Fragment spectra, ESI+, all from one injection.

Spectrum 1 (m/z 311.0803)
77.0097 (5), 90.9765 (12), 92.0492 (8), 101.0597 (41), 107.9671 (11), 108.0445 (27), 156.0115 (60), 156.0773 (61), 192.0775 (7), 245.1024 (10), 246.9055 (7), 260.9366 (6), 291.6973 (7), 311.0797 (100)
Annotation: [M+H]+ of C12H14N4O4S, probably Sulfadimethoxine, COc1cc(NS(=O)(=O)c2ccc(N)cc2)nc(OC)n1. Likely class: Benzene and substituted derivatives. It comes off at 10.2 min.
Peaks:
311.0797: C12H15N4O4S+ precursor
245.1024: C12H13N4O2+
192.0775: C9H10N3O2+
156.0773: C6H10N3O2+ (*Nc1cc(OC)nc(OC)n1)
156.0115: C6H6NO2S+ (*S(=O)(=O)c1ccc(N)cc1)
108.0445: C6H6NO+
101.0597: C5H9O2+
92.0492: C6H6N+ (*c1ccc(N)cc1)
Chance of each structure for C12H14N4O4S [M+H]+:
Sulfadimethoxine, COc1cc(NS(=O)(=O)c2ccc(N)cc2)nc(OC)n1 (72%)
sulphamoprine, COc1cc(OC)nc(NS(=O)(=O)c2ccc(N)cc2)n1 (10%)
Sulfadoxine, COc1ncnc(NS(=O)(=O)c2ccc(N)cc2)c1OC (8%)
something else (10%)

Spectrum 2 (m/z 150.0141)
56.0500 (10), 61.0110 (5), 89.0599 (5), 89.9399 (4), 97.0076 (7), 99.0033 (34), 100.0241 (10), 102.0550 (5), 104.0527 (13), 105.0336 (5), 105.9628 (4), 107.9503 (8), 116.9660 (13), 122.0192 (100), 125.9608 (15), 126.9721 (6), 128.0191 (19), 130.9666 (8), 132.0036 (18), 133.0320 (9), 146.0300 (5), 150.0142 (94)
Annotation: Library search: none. No confident formula. Precursor loses H2O to 132.0036, CO to 122.0192. It comes off at 9.2 min.

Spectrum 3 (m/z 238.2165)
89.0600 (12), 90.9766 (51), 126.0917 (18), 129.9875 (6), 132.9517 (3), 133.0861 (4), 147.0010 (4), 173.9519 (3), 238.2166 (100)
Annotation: Tentative composition C15H28NO+. This spectrum alone may not be enough to confirm it. It comes off at 10.5 min.

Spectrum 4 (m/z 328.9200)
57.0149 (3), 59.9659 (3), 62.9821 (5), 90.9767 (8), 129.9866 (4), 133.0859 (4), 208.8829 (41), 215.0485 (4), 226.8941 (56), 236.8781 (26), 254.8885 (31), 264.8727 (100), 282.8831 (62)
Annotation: Reads as inorganic or metal-containing ion. It comes off at 10.2 min.

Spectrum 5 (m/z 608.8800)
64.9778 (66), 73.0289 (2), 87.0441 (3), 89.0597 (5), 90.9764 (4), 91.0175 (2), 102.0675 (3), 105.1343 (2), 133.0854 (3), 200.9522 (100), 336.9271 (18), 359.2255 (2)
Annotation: Reads as inorganic or metal-containing ion. It comes off at 10.5 min.

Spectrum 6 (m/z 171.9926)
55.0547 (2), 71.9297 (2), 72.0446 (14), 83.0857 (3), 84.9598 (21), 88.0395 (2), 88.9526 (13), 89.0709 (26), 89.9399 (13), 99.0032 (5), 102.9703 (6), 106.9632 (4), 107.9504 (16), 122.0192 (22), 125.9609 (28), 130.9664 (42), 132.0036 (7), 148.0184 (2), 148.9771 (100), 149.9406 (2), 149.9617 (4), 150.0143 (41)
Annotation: Reads as inorganic or metal-containing ion. It comes off at 9.6 min.

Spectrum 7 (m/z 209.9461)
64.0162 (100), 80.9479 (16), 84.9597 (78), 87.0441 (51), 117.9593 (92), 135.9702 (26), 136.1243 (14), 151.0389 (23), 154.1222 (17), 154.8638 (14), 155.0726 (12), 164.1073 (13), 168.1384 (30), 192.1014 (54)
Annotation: Reads as inorganic or metal-containing ion. It comes off at 10.3 min.

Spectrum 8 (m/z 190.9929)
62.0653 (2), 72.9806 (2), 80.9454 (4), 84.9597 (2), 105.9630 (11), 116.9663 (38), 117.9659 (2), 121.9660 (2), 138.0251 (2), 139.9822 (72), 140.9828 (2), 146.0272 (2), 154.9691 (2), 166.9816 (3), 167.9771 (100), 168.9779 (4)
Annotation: Reads as inorganic or metal-containing ion. It comes off at 9.8 min.

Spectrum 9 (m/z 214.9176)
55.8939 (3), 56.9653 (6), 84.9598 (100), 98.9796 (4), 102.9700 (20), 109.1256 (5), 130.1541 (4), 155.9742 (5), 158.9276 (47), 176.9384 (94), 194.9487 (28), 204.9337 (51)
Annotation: Reads as inorganic or metal-containing ion. It comes off at 9.8 min.

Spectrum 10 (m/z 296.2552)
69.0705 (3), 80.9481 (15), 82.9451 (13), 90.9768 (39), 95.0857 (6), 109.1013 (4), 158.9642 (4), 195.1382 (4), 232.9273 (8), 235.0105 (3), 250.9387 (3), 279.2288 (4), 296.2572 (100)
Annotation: Tentative composition C16H35NNaO2+. This ion alone may not settle the call. It comes off at 10.3 min.

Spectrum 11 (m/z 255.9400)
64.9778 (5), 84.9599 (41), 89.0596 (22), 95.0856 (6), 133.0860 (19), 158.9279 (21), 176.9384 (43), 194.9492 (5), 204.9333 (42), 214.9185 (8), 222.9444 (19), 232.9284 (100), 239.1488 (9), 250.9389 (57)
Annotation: Reads as inorganic or metal-containing ion. It comes off at 10.1 min.

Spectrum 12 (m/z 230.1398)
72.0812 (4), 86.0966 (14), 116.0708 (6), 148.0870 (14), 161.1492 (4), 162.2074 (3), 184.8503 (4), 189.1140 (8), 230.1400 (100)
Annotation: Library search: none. No confident formula. It comes off at 10.5 min.

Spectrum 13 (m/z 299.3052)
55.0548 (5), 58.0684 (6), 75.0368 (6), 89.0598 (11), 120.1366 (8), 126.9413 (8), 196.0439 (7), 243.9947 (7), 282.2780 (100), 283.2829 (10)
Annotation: C18H39N2O+; most likely C18H38N2O as [M+H]+. No structure assigned. It comes off at 10.5 min.
Peaks:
282.2780: C18H36NO+
55.0548: C4H7+
Chance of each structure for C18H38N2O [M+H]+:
N-(2-aminoethyl)hexadecanamide, CCCCCCCCCCCCCCCC(=O)NCCN (27%)
CCCCCCCCCCCCCCC(=O)NCCCN (in silico) (8%)
something else (65%)

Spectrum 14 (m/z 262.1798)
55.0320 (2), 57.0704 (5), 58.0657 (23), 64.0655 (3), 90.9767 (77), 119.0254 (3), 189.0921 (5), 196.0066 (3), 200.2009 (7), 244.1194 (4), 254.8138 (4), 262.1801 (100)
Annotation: Tentative composition C16H24NO2+. This spectrum alone may not be enough to confirm it. It comes off at 10.1 min.

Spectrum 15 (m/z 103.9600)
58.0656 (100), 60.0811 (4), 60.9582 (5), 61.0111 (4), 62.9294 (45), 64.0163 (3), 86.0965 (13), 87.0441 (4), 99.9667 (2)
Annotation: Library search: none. No confident formula. It comes off at 10.5 min.

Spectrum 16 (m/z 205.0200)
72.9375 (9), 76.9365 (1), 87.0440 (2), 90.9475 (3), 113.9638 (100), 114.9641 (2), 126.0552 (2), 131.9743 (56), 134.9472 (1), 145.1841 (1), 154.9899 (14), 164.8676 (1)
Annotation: Reads as inorganic or metal-containing ion. It comes off at 10.3 min.

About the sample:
Instrument: Q Exactive
Run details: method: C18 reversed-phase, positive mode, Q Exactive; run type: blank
Data set: SEED - Hyperbaric
Keywords: stool
